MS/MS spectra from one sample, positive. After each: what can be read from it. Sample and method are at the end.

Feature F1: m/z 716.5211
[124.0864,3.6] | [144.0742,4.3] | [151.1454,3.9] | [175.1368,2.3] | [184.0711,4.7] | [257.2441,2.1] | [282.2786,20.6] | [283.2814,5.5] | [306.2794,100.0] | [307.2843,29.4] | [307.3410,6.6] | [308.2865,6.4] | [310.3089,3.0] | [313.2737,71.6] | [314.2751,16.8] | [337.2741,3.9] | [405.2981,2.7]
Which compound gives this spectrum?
Tentatively LNAPE 16:0/N-18:2, CCCCCC=CCC=CCCCCCCCC(=O)NCCOP(=O)(O)OCC(O)COC(=O)CCCCCCCCCCCCCCC or a related isomer (C39H74NO8P, [M+H]+). Likely class: Glycerophospholipids. Estimated probability 0.67. Observed at 660 s.
Annotated peaks: 313.2737 C19H37O3+; 306.2794 C20H36NO+; 282.2786 C18H36NO+
Possible structures for C39H74NO8P [M+H]+ (probability): LNAPE 16:0/N-18:2, CCCCCC=CCC=CCCCCCCCC(=O)NCCOP(=O)(O)OCC(O)COC(=O)CCCCCCCCCCCCCCC: 67%; CCCCCC=CCC=CCCCCCCCC(=O)NCCOP(=O)(O)OCC(COCCCCCCCCCCCCCC)OC(C)=O: 8%; CCCCCC=CCC=CCCCCCCCC(=O)NCCOP(=O)(O)OCC(COCCCCCCCCCCC(C)C)OC(=O)CC: 4%; none of these: 21%

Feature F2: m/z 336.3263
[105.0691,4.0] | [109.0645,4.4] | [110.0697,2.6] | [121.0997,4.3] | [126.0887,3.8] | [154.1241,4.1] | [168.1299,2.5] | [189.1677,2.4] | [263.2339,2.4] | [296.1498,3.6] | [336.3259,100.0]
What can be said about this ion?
Ion formula probably C22H42NO+. A better scan would help confirm this. Observed at 654 s.

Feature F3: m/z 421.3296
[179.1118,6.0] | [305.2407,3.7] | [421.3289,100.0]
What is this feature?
Ion formula C24H46NaO4+; adduct and structure open. Another ion of the same compound would help confirm this. Observed at 658 s.

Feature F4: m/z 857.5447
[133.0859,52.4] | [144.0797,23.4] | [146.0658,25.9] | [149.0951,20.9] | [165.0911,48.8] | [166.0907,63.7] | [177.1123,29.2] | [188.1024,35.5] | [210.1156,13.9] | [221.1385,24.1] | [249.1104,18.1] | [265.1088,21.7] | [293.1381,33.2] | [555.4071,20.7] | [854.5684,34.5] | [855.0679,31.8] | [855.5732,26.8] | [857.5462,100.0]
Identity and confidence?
Formula: undetermined. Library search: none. Observed at 685 s.

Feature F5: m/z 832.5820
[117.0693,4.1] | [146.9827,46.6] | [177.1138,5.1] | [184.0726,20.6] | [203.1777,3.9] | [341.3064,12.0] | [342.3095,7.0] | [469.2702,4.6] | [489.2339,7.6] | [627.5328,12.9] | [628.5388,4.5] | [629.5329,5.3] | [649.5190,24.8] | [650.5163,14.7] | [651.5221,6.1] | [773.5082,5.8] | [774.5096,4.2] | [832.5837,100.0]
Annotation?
Ion formula probably C46H84NNaO8P+. Likely class: Glycerophospholipids. Estimated probability 0.61. Observed at 653 s.
Annotated peaks: 832.5837 precursor; 773.5082 C43H75NaO8P+ loss of C3H9N; 341.3064 C21H41O3+; 117.0693 C9H9+

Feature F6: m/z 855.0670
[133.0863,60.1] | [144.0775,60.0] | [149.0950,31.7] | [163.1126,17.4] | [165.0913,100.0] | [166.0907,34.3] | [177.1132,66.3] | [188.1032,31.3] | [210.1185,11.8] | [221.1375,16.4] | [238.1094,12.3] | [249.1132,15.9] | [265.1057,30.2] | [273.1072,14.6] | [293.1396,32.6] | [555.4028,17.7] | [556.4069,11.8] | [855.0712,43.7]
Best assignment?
Fragments with one fitting formula: 163.1126 C11H15O+, 133.0863 C6H13O3+. Commonly read as 133.0863 (polyethylene glycol unit), though other structures fit. Formula: undetermined. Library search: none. Observed at 686 s.

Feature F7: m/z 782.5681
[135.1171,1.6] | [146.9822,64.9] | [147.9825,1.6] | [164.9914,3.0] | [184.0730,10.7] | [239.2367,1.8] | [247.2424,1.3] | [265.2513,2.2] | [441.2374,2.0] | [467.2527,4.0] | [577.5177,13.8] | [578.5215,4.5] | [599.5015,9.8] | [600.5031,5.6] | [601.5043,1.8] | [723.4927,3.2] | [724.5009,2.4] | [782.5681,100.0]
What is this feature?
Probably PC 34:1, C42H82NO8P, as [M+Na]+. Estimated probability 0.89. Observed at 653 s.
Annotated peaks: 782.5681 precursor; 723.4927 C39H73NaO8P+ loss of C3H9N; 467.2527 C23H41NaO6P+; 164.9914 C2H7NaO5P+; 146.9822 C2H5NaO4P+

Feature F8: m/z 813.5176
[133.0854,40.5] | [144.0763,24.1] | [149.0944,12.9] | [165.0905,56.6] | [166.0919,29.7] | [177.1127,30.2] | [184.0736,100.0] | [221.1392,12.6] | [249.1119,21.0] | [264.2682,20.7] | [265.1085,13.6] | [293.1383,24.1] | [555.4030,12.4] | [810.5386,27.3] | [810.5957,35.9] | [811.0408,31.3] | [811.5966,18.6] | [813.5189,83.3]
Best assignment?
Fragments with one fitting formula: 144.0763 C5H10N3O2+. Formula: undetermined. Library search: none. Observed at 688 s.

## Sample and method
Species: Homo sapiens
Instrument: maXis
Study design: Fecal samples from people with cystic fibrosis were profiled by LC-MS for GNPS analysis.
Clinical group: cystic fibrosis
Material: feces
Project: CF Fecal study
